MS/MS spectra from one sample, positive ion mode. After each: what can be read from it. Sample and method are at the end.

dict(Id="S1", PrecMz=537.2335, ChargeState="1+", masses=[67.055, 79.054, 81.070, 85.065, 89.060, 91.054, 93.070, 95.085, 105.070, 107.086, 109.101, 111.080, 112.084, 117.070, 119.086, 121.101, 131.086, 133.086, 133.101, 137.096, 145.101, 147.117, 159.117, 161.133, 173.133, 201.164, 202.167, 219.174, 220.177, 279.194, 357.261, 358.265, 411.271, 439.267, 440.270, 457.277], heights=[17, 10, 14, 5, 18, 11, 23, 22, 13, 14, 9, 96, 13, 8, 23, 10, 11, 10, 9, 12, 22, 14, 13, 20, 6, 38, 12, 28, 9, 6, 83, 6, 8, 100, 11, 8], label=["C5H7+", "C6H7+", "C6H9+", "C5H9O+", "C4H9O2+", "C7H7+", "C7H9+", "C7H11+", "C8H9+", "C8H11+", "C8H13+", "C7H11O+", "", "C9H9+", "C9H11+", "C9H13+", "C10H11+", "", "", "C9H13O+", "C11H13+", "C11H15+", "C12H15+", "C12H17+", "C13H17+", "C15H21+", "", "C15H23O+", "", "C15H28NaO3+", "C18H38NaO5+", "", "C21H40NaO6+", "C22H40NaO7+ (H2O4S lost)", "", "C22H42NaO8+ (SO3 lost)"])
ID: Ion formula probably C22H42NaO11S+. This ion alone may not settle the call. Confidence 0.64. Eluted at 5.3 min.

dict(Id="S2", PrecMz=511.2504, ChargeState="1+", masses=[59.050, 73.065, 79.054, 81.070, 85.065, 87.044, 89.060, 91.054, 93.070, 95.049, 95.086, 105.070, 107.086, 109.101, 115.075, 117.070, 119.086, 131.085, 133.086, 133.101, 135.117, 143.085, 145.101, 147.117, 161.133, 165.091, 179.070, 185.132, 191.143, 203.143, 271.166, 331.188, 391.209, 451.230, 452.234, 511.249], heights=[10, 12, 7, 16, 6, 13, 23, 8, 11, 12, 14, 9, 10, 7, 22, 14, 10, 7, 9, 8, 7, 8, 81, 9, 10, 10, 9, 8, 8, 21, 19, 24, 36, 67, 7, 100], label=["C3H7O+", "C4H9O+", "C6H7+", "C6H9+", "C5H9O+", "C4H7O2+", "C4H9O2+", "C7H7+", "C7H9+", "C6H7O+", "C7H11+", "C8H9+", "C8H11+", "C8H13+", "C6H11O2+", "C9H9+", "C9H11+", "C10H11+", "", "", "C10H15+", "C11H11+", "C11H13+", "C11H15+", "C12H17+", "C10H13O2+", "C10H11O3+", "C14H17+", "C13H19O+", "C14H19O+", "C16H24NaO2+", "C18H28NaO4+", "C20H32NaO6+", "C22H36NaO8+ (C2H4O2 lost)", "", "C24H40NaO10+ precursor"])
ID: Tentatively (4,6,8,10-tetraacetyloxy-7-propylundecan-2-yl) acetate, CCCC(C(CC(C)OC(C)=O)OC(C)=O)C(CC(CC(C)OC(C)=O)OC(C)=O)OC(C)=O or a related isomer (C24H40O10, [M+Na]+). Confidence 0.50. Eluted at 5.3 min.
Ranked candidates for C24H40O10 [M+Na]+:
- (4,6,8,10-tetraacetyloxy-7-propylundecan-2-yl) acetate, CCCC(C(CC(C)OC(C)=O)OC(C)=O)C(CC(CC(C)OC(C)=O)OC(C)=O)OC(C)=O (0.11)
- none of these (0.89)

dict(Id="S3", PrecMz=577.3186, ChargeState="1+", masses=[57.070, 67.055, 69.070, 71.086, 73.065, 81.070, 83.086, 85.101, 87.044, 89.060, 93.070, 95.086, 99.044, 103.039, 121.065, 131.070, 133.065, 133.086, 137.046, 143.034, 145.050, 145.101, 147.065, 147.080, 161.096, 171.117, 175.096, 177.112, 195.123, 206.996, 225.007, 229.159, 239.149, 289.216, 447.345, 577.319], heights=[23, 6, 17, 24, 8, 8, 11, 26, 47, 100, 7, 8, 10, 75, 10, 17, 10, 43, 16, 53, 38, 9, 8, 11, 12, 6, 10, 10, 7, 10, 35, 6, 8, 7, 7, 59], label=["C4H9+", "C5H7+", "C5H9+", "C5H11+", "C4H9O+", "C6H9+", "C6H11+", "C6H13+", "C4H7O2+", "C4H9O2+", "C7H9+", "C7H11+", "C5H7O2+", "C4H7O3+", "C8H9O+", "C6H11O3+", "C9H9O+", "", "", "C6H7O4+", "C6H9O4+", "C11H13+", "C6H11O4+", "C10H11O+", "C11H13O+", "C13H15+", "C8H15O4+", "C8H17O4+", "C8H19O5+", "", "", "C16H21O+", "C10H23O6+", "C19H29O2+", "", "C26H50NaO12+ precursor"])
ID: Ion formula probably C26H50NaO12+. This scan alone may not settle the call. Confidence 0.68. Eluted at 5.3 min.
Ranked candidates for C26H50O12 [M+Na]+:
- CCCCCCCC(=O)OCCOCCOCCOCCOCCOCCOCCOCCOCC(=O)O (0.21)
- CCCCC(CC)C(=O)OCCOCCOCCOCCOCCOCCOCCOCCOCC(=O)O (0.12)
- none of these (0.67)

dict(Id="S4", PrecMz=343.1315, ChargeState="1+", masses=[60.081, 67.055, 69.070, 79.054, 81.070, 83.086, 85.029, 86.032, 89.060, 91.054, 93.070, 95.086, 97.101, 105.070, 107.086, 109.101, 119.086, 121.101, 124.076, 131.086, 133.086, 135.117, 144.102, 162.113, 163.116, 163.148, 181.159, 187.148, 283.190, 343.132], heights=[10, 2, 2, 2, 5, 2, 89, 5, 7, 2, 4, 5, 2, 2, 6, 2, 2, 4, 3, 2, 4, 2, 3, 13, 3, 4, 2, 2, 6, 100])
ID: Fragments with one fitting formula: 162.113 C7H16NO3+, 107.086 C8H11+, 95.086 C7H11+, 89.060 C4H9O2+, 85.029 C4H5O2+, 81.070 C6H9+, 60.081 C3H10N+. Commonly read as 85.029 (the acylcarnitine marker), though other structures fit. Ranked ion formulas (unconfirmed): C15H23N2O5S+ (87% of fragment height). Eluted at 5.3 min.

dict(Id="S5", PrecMz=627.2985, ChargeState="1+", masses=[67.055, 73.029, 79.054, 81.070, 83.049, 87.044, 89.060, 91.054, 93.070, 95.086, 105.070, 107.086, 109.101, 111.081, 117.070, 119.086, 121.101, 129.070, 131.085, 133.086, 133.101, 135.117, 143.086, 145.101, 147.117, 159.117, 173.132, 177.112, 185.133, 245.190, 327.193, 387.215, 447.235, 507.257, 567.279, 627.297], heights=[20, 15, 21, 26, 17, 30, 100, 22, 27, 23, 16, 18, 12, 10, 15, 17, 15, 12, 19, 48, 12, 11, 11, 16, 12, 11, 10, 10, 15, 9, 12, 17, 16, 18, 26, 38], label=["C5H7+", "C3H5O2+", "C6H7+", "C6H9+", "C5H7O+", "C4H7O2+", "C4H9O2+", "C7H7+", "C7H9+", "C7H11+", "C8H9+", "C8H11+", "C8H13+", "C7H11O+", "C9H9+", "C9H11+", "C9H13+", "C10H9+", "C10H11+", "", "", "C10H15+", "C11H11+", "C11H13+", "C11H15+", "C12H15+", "C13H17+", "C8H17O4+", "C14H17+", "C17H25O+", "C19H28NaO3+", "C21H32NaO5+", "C23H36NaO7+", "", "", "C29H48NaO13+ precursor"])
ID: Likely formula C29H48O13 ([M+Na]+, ion C29H48NaO13+). This ion alone may not settle the call. Confidence 0.71. Eluted at 5.3 min.

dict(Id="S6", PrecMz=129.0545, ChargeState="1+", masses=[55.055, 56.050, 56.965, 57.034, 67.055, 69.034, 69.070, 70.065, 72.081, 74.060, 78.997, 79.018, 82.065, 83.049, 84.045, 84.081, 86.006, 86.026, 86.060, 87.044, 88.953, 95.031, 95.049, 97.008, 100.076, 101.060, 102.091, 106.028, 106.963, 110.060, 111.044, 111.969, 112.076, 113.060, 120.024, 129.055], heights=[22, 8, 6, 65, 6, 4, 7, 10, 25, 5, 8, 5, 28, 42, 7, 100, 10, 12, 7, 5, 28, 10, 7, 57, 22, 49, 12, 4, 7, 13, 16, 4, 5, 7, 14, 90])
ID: Precursor loses H2O to 111.044, CO to 101.060, CH2O2 to 83.049, C2H2O3 to 55.055. Fragments with one fitting formula: 113.060 C6H9O2+, 111.044 C6H7O2+, 101.060 C5H9O2+, 95.049 C6H7O+, 84.045 C4H6NO+, 83.049 C5H7O+, 69.070 C5H9+, 67.055 C5H7+, 57.034 C3H5O+, 56.050 C3H6N+, 55.055 C4H7+. Eluted at 5.3 min.

dict(Id="S7", PrecMz=323.1825, ChargeState="1+", masses=[67.055, 69.070, 81.070, 83.011, 83.086, 85.065, 93.070, 95.086, 99.081, 107.086, 109.101, 121.101, 123.117, 124.120, 125.096, 137.132, 145.049, 163.148, 181.159, 202.108, 203.142, 209.201, 241.180, 262.150, 263.162, 264.165, 323.183], heights=[2, 2, 6, 2, 2, 1, 2, 3, 1, 2, 2, 3, 6, 1, 6, 2, 2, 5, 8, 4, 3, 2, 2, 2, 61, 4, 100], label=["", "", "C6H9+", "", "", "", "", "C7H11+", "", "", "", "C9H13+", "C9H15+", "", "C8H13O+", "", "", "C12H19+", "C12H21O+", "", "C12H20NaO+", "", "", "", "C14H24NaO3+ (C2H4O2 lost)", "", "C16H28NaO5+ precursor"])
ID: Likely formula C16H28O5 ([M+Na]+, ion C16H28NaO5+). Confidence 0.75. Eluted at 5.3 min.

dict(Id="S8", PrecMz=318.2274, ChargeState="1+", masses=[55.055, 57.070, 67.055, 69.070, 71.086, 81.070, 83.086, 93.070, 95.086, 97.101, 105.070, 107.086, 109.101, 111.117, 119.086, 121.101, 123.117, 125.096, 125.132, 133.101, 135.117, 137.132, 147.117, 149.133, 161.133, 163.148, 165.127, 175.148, 179.143, 181.159, 189.164, 241.180, 245.226, 246.230, 263.237, 264.240], heights=[31, 30, 22, 87, 15, 61, 87, 19, 52, 86, 11, 31, 38, 41, 18, 29, 27, 81, 14, 24, 21, 17, 21, 17, 20, 63, 13, 17, 12, 100, 11, 44, 36, 12, 33, 11], label=["C4H7+", "C4H9+", "C5H7+", "C5H9+", "C5H11+", "C6H9+", "C6H11+", "C7H9+", "C7H11+", "C7H13+", "C8H9+", "C8H11+", "C8H13+", "C8H15+", "C9H11+", "C9H13+", "C9H15+", "C8H13O+", "C9H17+", "", "C10H15+", "C10H17+", "C11H15+", "C11H17+", "C12H17+", "C12H19+", "C11H17O+", "C13H19+", "", "C12H21O+", "C14H21+", "C14H25O3+ (C2H7NO2 lost)", "", "", "", ""])
ID: Likely formula C16H28O5 ([M+NH4]+, ion C16H32NO5+). Confidence 0.88. Eluted at 5.3 min.

dict(Id="S9", PrecMz=581.2579, ChargeState="1+", masses=[67.055, 69.070, 73.029, 79.054, 81.070, 87.044, 89.060, 91.054, 93.070, 95.086, 102.068, 105.070, 107.085, 109.101, 117.070, 119.085, 121.101, 131.086, 133.086, 133.101, 145.101, 149.107, 173.133, 174.136, 177.113, 199.133, 200.136, 215.128, 233.154, 401.287, 402.290, 447.347, 455.298, 483.293, 484.296, 501.304], heights=[12, 5, 14, 8, 13, 16, 83, 7, 13, 14, 6, 7, 8, 7, 12, 9, 9, 21, 33, 6, 15, 7, 50, 11, 11, 22, 6, 18, 6, 100, 10, 6, 6, 78, 9, 8], label=["C5H7+", "C5H9+", "C3H5O2+", "C6H7+", "C6H9+", "C4H7O2+", "C4H9O2+", "C7H7+", "C7H9+", "C7H11+", "", "C8H9+", "C8H11+", "C8H13+", "C9H9+", "C9H11+", "C9H13+", "C10H11+", "", "", "C11H13+", "", "C13H17+", "", "C8H17O4+", "C11H19O3+", "", "C11H19O4+", "C15H21O2+", "C20H42NaO6+", "", "", "C23H44NaO7+", "C24H44NaO8+ (H2O4S lost)", "", "C24H46NaO9+ (SO3 lost)"])
ID: Likely formula C24H46O12S ([M+Na]+, ion C24H46NaO12S+). Confidence 0.74. Eluted at 5.3 min.

dict(Id="S10", PrecMz=317.2682, ChargeState="1+", masses=[55.055, 57.070, 67.055, 69.070, 71.086, 81.070, 83.086, 93.070, 95.086, 97.065, 97.101, 105.070, 107.086, 109.101, 111.117, 119.086, 121.101, 123.117, 125.096, 125.132, 133.101, 135.117, 137.133, 147.117, 149.133, 151.112, 161.133, 163.148, 165.127, 175.148, 179.143, 181.159, 189.164, 241.180, 245.226, 263.237], heights=[30, 27, 22, 87, 18, 61, 88, 17, 52, 10, 100, 12, 27, 40, 45, 19, 29, 25, 51, 14, 27, 23, 16, 25, 20, 14, 23, 56, 16, 20, 17, 84, 12, 30, 50, 44], label=["C4H7+", "C4H9+", "C5H7+", "C5H9+", "C5H11+", "C6H9+", "C6H11+", "C7H9+", "C7H11+", "C6H9O+", "C7H13+", "C8H9+", "C8H11+", "C8H13+", "C8H15+", "C9H11+", "C9H13+", "C9H15+", "C8H13O+", "C9H17+", "", "C10H15+", "C10H17+", "C11H15+", "C11H17+", "C10H15O+", "C12H17+", "C12H19+", "C11H17O+", "", "", "", "", "", "C18H29+ (H8O4 lost)", "C18H31O+ (3 H2O lost)"])
ID: [M+H]+ of C18H36O4; probably 9,10-Dihydroxystearic acid, CCCCCCCCC(O)C(O)CCCCCCCC(=O)O or a near isomer. Confidence 0.82. Eluted at 5.3 min.

dict(Id="S11", PrecMz=555.2406, ChargeState="1+", masses=[67.055, 69.070, 79.054, 81.070, 83.049, 85.065, 89.060, 91.054, 93.070, 95.086, 105.070, 107.086, 109.065, 117.070, 119.086, 129.070, 131.086, 133.101, 145.101, 173.133, 174.136, 191.143, 233.154, 315.156, 375.177, 435.198, 495.219, 496.223, 555.240], heights=[16, 5, 14, 11, 2, 2, 3, 14, 12, 11, 12, 11, 2, 35, 13, 2, 50, 3, 38, 100, 5, 3, 3, 6, 9, 15, 29, 3, 42], label=["C5H7+", "C5H9+", "C6H7+", "C6H9+", "", "", "", "C7H7+", "C7H9+", "C7H11+", "C8H9+", "C8H11+", "", "C9H9+", "C9H11+", "", "C10H11+", "", "C11H13+", "C13H17+", "", "", "", "C17H24NaO4+", "C19H28NaO6+", "C21H32NaO8+", "C23H36NaO10+ (C2H4O2 lost)", "", "C25H40NaO12+ precursor"])
ID: Likely formula C25H40O12 ([M+Na]+, ion C25H40NaO12+). This ion alone may not settle the call. Confidence 0.73. Eluted at 5.4 min.

dict(Id="S12", PrecMz=550.2853, ChargeState="1+", masses=[67.055, 69.070, 79.054, 81.070, 91.054, 93.070, 95.085, 105.070, 107.086, 117.070, 119.086, 131.086, 145.101, 173.133, 174.136, 233.154], heights=[9, 3, 7, 5, 7, 6, 6, 6, 5, 21, 7, 29, 23, 100, 5, 10], label=["C5H7+", "", "C6H7+", "C6H9+", "C7H7+", "C7H9+", "C7H11+", "C8H9+", "C8H11+", "C9H9+", "C9H11+", "C10H11+", "C11H13+", "C13H17+", "", "C15H21O2+"])
ID: Likely formula C25H40O12 ([M+NH4]+, ion C25H44NO12+). Confidence 0.79. Eluted at 5.4 min.

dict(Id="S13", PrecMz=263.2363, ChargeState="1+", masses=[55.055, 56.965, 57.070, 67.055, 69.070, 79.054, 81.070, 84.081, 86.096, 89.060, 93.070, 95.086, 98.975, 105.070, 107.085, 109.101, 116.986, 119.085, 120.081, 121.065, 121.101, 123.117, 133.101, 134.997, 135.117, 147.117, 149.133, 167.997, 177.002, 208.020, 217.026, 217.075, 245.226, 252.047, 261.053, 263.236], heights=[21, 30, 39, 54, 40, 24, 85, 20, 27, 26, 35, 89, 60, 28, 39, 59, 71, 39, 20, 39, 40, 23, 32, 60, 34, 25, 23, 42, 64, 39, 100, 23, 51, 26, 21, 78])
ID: Precursor loses H2O to 245.226. Fragments with one fitting formula: 149.133 C11H17+, 147.117 C11H15+, 135.117 C10H15+, 123.117 C9H15+, 121.101 C9H13+, 121.065 C8H9O+, 119.085 C9H11+, 109.101 C8H13+, 107.085 C8H11+, 105.070 C8H9+, 95.086 C7H11+, 93.070 C7H9+, 81.070 C6H9+, 79.054 C6H7+, 69.070 C5H9+, 67.055 C5H7+, 57.070 C4H9+, 55.055 C4H7+. Eluted at 5.4 min.

dict(Id="S14", PrecMz=619.4028, ChargeState="1+", masses=[57.070, 59.050, 67.055, 69.070, 71.086, 73.029, 73.065, 81.070, 83.086, 85.101, 87.044, 89.060, 93.070, 95.086, 99.044, 103.039, 105.070, 117.091, 119.086, 123.117, 131.070, 131.086, 133.086, 133.101, 141.127, 143.034, 145.050, 173.133, 177.112, 185.132, 206.996, 225.007, 229.216, 283.176, 447.349, 619.404], heights=[18, 5, 5, 5, 21, 7, 8, 10, 6, 22, 24, 100, 5, 6, 8, 26, 6, 5, 6, 12, 6, 5, 37, 5, 16, 39, 35, 5, 11, 5, 9, 35, 6, 6, 6, 61], label=["C4H9+", "C3H7O+", "C5H7+", "C5H9+", "C5H11+", "C3H5O2+", "C4H9O+", "C6H9+", "C6H11+", "C6H13+", "C4H7O2+", "C4H9O2+", "C7H9+", "C7H11+", "C5H7O2+", "C4H7O3+", "C8H9+", "C6H13O2+", "C9H11+", "C9H15+", "C6H11O3+", "C10H11+", "", "", "C9H17O+", "C6H7O4+", "C6H9O4+", "C13H17+", "C8H17O4+", "C14H17+", "", "", "C14H29O2+", "C12H27O7+", "C28H47O4+", "C30H60NaO11+ precursor"])
ID: Likely formula C30H60O11 ([M+Na]+, ion C30H60NaO11+). Class: Organooxygen compounds. This ion alone may not settle the call. Confidence 0.79. Eluted at 5.4 min.

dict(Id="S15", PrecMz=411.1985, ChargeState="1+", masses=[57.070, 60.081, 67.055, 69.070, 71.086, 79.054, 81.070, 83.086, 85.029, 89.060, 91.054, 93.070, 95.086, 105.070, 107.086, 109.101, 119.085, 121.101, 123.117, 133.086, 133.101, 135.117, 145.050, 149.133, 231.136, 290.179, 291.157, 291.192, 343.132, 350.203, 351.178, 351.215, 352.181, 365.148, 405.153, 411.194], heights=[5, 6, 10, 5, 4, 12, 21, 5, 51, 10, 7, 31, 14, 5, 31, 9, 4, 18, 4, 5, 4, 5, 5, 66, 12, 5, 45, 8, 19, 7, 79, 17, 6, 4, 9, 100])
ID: Precursor loses C2H4O2 to 351.178, C6H12O6 to 231.136. Fragments with one fitting formula: 149.133 C11H17+, 135.117 C10H15+, 123.117 C9H15+, 121.101 C9H13+, 109.101 C8H13+, 107.086 C8H11+, 105.070 C8H9+, 95.086 C7H11+, 93.070 C7H9+, 91.054 C7H7+, 89.060 C4H9O2+, 85.029 C4H5O2+, 83.086 C6H11+, 81.070 C6H9+, 79.054 C6H7+, 71.086 C5H11+, 69.070 C5H9+, 67.055 C5H7+, 60.081 C3H10N+, 57.070 C4H9+. Commonly read as 85.029 (the acylcarnitine marker), though other structures fit. Ranked ion formulas (unconfirmed): C19H32NaO8+ (89% of fragment height). Eluted at 5.4 min.

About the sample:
Organism: Homo sapiens
MS platform: Q Exactive
Study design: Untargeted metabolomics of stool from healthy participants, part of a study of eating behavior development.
Run details: material: stool; extract: ethanol-water (9:1); clinical group: healthy; method: C18 RP-UHPLC, Q Exactive, positive mode
Dataset: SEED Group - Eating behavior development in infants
Tags: Metabolomics
